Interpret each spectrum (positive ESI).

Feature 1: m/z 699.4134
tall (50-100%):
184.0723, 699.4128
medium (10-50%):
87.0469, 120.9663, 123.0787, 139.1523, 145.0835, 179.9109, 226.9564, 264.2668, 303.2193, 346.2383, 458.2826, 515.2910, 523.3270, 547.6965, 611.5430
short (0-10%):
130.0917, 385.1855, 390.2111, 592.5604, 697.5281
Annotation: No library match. Formula: undetermined. tR 11.1 min.

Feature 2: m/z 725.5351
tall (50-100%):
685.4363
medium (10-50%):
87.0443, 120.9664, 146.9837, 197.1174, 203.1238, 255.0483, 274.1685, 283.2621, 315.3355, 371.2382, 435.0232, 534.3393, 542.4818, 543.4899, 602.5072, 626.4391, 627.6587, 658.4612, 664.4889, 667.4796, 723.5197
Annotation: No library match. Formula: undetermined. Low-mass fragments fit 87.0443 C4H7O2+. tR 11.8 min.

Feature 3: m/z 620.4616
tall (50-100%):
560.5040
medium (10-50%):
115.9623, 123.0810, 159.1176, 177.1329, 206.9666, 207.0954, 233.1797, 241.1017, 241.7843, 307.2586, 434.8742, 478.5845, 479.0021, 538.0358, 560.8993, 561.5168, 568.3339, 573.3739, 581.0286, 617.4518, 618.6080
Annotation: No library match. Formula: undetermined. Low-mass fragments fit 159.1176 C12H15+. tR 12.6 min.

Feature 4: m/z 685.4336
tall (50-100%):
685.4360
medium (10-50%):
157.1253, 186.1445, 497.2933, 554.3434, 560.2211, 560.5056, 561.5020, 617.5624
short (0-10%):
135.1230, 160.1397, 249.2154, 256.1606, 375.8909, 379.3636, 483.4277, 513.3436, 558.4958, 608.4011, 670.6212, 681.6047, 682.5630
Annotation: Ion formula probably C42H63NaO4P+. This ion alone may not settle the call. tR 12.7 min.

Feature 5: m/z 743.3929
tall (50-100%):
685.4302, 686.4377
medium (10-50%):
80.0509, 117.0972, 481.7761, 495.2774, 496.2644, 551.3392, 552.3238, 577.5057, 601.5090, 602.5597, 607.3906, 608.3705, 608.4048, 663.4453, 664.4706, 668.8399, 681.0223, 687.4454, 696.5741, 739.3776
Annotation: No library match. Formula: undetermined. Low-mass fragments fit 80.0509 C5H6N+. tR 12.9 min.

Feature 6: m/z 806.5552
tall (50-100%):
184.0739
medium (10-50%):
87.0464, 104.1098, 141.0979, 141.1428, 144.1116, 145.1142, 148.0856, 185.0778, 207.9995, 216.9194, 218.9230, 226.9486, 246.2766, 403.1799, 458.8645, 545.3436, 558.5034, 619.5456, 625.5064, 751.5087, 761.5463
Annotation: Ion formula probably C42H81NO11P+. tR 13.2 min.
Fragment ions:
- 751.5087 = C39H76O11P+ loss of C3H5N
- 545.3436 = C25H54O10P+
- 207.9995 = C5H7NO6P+
- 184.0739 = C5H15NO4P+

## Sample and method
Organism listed for the study: Homo sapiens
Mass spectrometer: maXis
Preparation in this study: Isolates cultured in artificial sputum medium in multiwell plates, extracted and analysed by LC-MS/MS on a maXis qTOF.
Medium: artificial sputum medium
Material: culture
Project: CF Strains ASM Media
